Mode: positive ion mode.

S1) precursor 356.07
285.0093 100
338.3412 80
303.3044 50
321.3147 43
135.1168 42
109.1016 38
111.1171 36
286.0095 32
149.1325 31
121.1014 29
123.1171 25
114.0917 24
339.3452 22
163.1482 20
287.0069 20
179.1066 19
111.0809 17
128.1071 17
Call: Small ions: 149.1325 C11H17+, 135.1168 C10H15+, 128.1071 C7H14NO+, 123.1171 C9H15+, 121.1014 C9H13+, 114.0917 C6H12NO+, 111.1171 C8H15+, 111.0809 C7H11O+, 109.1016 C8H13+. No confident formula. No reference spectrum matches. RT 17.5 min.

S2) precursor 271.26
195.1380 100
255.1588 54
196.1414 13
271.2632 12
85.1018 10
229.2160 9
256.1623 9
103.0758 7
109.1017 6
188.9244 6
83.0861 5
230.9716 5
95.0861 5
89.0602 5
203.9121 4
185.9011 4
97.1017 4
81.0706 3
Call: No confident formula. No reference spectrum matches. RT 17.4 min.

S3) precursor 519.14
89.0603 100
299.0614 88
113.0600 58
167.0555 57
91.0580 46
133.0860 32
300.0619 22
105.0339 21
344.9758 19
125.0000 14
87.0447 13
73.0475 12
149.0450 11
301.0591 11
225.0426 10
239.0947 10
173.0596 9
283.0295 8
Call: Likely metal adduct ion. Estimated probability 0.79. RT 17.4 min.

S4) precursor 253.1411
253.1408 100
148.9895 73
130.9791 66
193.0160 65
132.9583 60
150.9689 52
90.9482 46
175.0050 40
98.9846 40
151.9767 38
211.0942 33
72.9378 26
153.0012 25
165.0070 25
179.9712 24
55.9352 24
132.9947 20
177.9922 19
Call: No confident formula. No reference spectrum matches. RT 17.2 min.

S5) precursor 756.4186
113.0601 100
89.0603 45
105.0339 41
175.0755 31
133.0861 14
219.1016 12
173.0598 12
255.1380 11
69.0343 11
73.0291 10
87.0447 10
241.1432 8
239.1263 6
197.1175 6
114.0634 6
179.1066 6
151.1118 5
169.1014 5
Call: Small ions: 133.0861 C6H13O3+, 113.0601 C6H9O2+, 89.0603 C4H9O2+, 87.0447 C4H7O2+, 73.0291 C3H5O2+, 69.0343 C4H5O+. Possible markers: 89.0603 (polyethylene glycol unit). No confident formula. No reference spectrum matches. RT 17.3 min.

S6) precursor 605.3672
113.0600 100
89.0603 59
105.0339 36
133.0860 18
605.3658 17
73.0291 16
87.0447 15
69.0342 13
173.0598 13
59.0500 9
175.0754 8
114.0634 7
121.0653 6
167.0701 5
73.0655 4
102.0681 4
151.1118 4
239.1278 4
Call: Small ions: 121.0653 C8H9O+, 113.0600 C6H9O2+, 89.0603 C4H9O2+, 87.0447 C4H7O2+, 73.0291 C3H5O2+, 69.0342 C4H5O+, 59.0500 C3H7O+. Possible markers: 89.0603 (polyethylene glycol unit). No confident formula. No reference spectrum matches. RT 17.2 min.

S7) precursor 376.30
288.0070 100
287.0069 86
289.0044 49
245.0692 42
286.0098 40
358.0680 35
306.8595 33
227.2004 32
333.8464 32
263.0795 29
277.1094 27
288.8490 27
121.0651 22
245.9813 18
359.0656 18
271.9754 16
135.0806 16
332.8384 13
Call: Small ions: 121.0651 C8H9O+. No confident formula. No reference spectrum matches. RT 17.4 min.

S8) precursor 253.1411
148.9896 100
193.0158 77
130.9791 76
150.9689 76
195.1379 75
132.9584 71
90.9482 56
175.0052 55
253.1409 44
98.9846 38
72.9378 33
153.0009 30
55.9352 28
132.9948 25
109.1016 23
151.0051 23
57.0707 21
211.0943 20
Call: Small ions: 109.1016 C8H13+, 57.0707 C4H9+. No confident formula. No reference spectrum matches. RT 17.4 min.

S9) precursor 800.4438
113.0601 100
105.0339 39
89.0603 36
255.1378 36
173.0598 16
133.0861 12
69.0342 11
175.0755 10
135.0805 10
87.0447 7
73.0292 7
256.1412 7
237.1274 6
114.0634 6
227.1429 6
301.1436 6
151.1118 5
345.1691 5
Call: Small ions: 133.0861 C6H13O3+, 113.0601 C6H9O2+, 89.0603 C4H9O2+, 87.0447 C4H7O2+, 73.0292 C3H5O2+, 69.0342 C4H5O+. Possible markers: 89.0603 (polyethylene glycol unit). No confident formula. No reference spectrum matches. RT 17.3 min.

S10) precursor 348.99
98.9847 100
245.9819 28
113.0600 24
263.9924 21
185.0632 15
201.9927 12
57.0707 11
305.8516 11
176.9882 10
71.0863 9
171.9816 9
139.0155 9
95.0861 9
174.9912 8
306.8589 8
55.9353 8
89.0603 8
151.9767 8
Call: Small ions: 113.0600 C6H9O2+, 95.0861 C7H11+, 89.0603 C4H9O2+, 71.0863 C5H11+, 57.0707 C4H9+. No confident formula. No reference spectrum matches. RT 17.3 min.

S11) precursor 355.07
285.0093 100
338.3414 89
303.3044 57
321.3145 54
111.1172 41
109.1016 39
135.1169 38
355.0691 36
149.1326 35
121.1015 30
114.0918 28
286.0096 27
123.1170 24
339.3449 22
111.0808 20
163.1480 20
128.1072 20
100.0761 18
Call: Likely siloxane background ion. This scan alone may not settle the call. Estimated probability 0.93. RT 17.5 min.

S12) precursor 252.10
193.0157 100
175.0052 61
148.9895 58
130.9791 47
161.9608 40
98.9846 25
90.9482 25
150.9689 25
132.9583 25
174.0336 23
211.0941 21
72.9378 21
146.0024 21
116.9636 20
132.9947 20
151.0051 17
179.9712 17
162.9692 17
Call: Reads as iron adduct ion (FeC7H22N3O3+). Estimated probability 0.85. RT 17.5 min.

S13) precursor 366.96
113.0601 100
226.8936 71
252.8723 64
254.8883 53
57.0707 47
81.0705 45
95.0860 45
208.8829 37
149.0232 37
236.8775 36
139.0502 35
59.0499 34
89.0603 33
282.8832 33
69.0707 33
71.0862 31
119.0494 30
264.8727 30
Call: Small ions: 139.0502 C6H7N2O2+, 113.0601 C6H9O2+, 95.0860 C7H11+, 89.0603 C4H9O2+, 81.0705 C6H9+, 71.0862 C5H11+, 69.0707 C5H9+, 59.0499 C3H7O+. Possible markers: 89.0603 (polyethylene glycol unit). No confident formula. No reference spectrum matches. RT 17.3 min.

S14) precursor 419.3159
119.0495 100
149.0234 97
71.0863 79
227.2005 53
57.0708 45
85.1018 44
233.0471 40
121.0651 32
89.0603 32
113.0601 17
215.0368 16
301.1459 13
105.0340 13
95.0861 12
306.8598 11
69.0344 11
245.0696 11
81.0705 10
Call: Small ions: 121.0651 C8H9O+, 113.0601 C6H9O2+, 95.0861 C7H11+, 89.0603 C4H9O2+, 85.1018 C6H13+, 81.0705 C6H9+, 71.0863 C5H11+, 69.0344 C4H5O+. Possible markers: 89.0603 (polyethylene glycol unit). No confident formula. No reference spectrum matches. RT 17.3 min.

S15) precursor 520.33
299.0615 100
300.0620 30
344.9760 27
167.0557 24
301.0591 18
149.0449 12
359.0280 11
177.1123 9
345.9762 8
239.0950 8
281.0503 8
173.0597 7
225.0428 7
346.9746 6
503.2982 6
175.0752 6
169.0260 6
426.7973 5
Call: Likely siloxane background ion. Estimated probability 0.95. RT 17.4 min.

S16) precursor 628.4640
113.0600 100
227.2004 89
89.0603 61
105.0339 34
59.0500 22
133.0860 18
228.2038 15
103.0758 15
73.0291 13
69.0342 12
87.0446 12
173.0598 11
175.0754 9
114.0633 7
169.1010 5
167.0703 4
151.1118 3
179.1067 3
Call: Small ions: 113.0600 C6H9O2+, 103.0758 C5H11O2+, 89.0603 C4H9O2+, 87.0446 C4H7O2+, 73.0291 C3H5O2+, 69.0342 C4H5O+, 59.0500 C3H7O+. Possible markers: 89.0603 (polyethylene glycol unit). No confident formula. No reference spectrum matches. RT 17.3 min.

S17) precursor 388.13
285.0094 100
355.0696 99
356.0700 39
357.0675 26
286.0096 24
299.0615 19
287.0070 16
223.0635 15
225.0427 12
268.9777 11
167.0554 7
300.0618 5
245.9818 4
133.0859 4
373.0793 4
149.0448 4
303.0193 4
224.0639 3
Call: Likely siloxane background ion. Estimated probability 0.95. RT 17.3 min.

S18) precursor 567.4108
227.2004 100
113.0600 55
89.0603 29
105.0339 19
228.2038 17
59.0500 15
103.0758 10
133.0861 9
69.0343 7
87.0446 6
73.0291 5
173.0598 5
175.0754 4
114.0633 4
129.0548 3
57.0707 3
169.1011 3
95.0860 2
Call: Small ions: 113.0600 C6H9O2+, 103.0758 C5H11O2+, 89.0603 C4H9O2+, 87.0446 C4H7O2+, 69.0343 C4H5O+, 59.0500 C3H7O+. Possible markers: 89.0603 (polyethylene glycol unit). No confident formula. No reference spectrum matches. RT 17.4 min.

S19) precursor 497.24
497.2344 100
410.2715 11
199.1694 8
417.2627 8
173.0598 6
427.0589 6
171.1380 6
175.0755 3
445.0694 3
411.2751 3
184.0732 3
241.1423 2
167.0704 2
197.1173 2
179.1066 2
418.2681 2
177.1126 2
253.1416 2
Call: No confident formula. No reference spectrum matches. RT 17.3 min.

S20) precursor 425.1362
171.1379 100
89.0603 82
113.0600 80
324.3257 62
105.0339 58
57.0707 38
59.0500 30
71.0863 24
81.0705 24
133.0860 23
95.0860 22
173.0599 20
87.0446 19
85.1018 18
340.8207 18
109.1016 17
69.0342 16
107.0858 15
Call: Small ions: 113.0600 C6H9O2+, 109.1016 C8H13+, 107.0858 C8H11+, 95.0860 C7H11+, 89.0603 C4H9O2+, 87.0446 C4H7O2+, 85.1018 C6H13+, 81.0705 C6H9+, 71.0863 C5H11+, 69.0342 C4H5O+, 59.0500 C3H7O+, 57.0707 C4H9+. Possible markers: 89.0603 (polyethylene glycol unit). No confident formula. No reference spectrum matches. RT 17.4 min.

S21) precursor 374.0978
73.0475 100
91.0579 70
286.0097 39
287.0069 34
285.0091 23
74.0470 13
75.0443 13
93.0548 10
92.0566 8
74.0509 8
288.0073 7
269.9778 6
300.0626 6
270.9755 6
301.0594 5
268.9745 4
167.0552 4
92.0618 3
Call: Likely metal adduct ion. Estimated probability 0.53. RT 17.4 min.

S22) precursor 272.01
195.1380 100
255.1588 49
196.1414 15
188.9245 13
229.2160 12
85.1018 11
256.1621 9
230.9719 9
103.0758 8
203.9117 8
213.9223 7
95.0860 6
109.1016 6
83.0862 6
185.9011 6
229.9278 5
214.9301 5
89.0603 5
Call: No confident formula. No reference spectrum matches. RT 17.4 min.

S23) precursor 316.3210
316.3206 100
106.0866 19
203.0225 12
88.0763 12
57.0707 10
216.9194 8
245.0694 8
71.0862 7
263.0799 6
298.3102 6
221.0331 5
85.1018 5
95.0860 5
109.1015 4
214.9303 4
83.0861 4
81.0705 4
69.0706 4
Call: Small ions: 109.1015 C8H13+, 106.0866 C4H12NO2+, 95.0860 C7H11+, 88.0763 C4H10NO+, 85.1018 C6H13+, 83.0861 C6H11+, 81.0705 C6H9+, 71.0862 C5H11+, 69.0706 C5H9+, 57.0707 C4H9+. No confident formula. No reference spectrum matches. RT 17.4 min.

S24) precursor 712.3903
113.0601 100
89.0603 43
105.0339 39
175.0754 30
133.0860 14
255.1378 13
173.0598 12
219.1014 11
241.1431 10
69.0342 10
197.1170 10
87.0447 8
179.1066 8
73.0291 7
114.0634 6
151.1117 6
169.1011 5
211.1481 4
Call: Small ions: 113.0601 C6H9O2+, 89.0603 C4H9O2+, 87.0447 C4H7O2+, 73.0291 C3H5O2+, 69.0342 C4H5O+. Possible markers: 89.0603 (polyethylene glycol unit). No confident formula. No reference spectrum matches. RT 17.5 min.

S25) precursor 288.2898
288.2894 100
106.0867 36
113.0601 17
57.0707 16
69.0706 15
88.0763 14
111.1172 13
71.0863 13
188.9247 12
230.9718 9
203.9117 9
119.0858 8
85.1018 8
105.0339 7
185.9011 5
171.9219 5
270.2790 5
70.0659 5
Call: Small ions: 106.0867 C4H12NO2+, 88.0763 C4H10NO+, 85.1018 C6H13+, 71.0863 C5H11+, 70.0659 C4H8N+, 69.0706 C5H9+, 57.0707 C4H9+. No confident formula. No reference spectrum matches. RT 17.2 min.

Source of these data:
Species: Theonella swinhoei
Acquired on: Q Exactive
Study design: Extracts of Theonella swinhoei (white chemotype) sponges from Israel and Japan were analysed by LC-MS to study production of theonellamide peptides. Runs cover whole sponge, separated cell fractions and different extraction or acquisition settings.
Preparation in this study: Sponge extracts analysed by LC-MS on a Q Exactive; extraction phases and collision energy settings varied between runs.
Project: Theonella swinhoei (white chemotype)
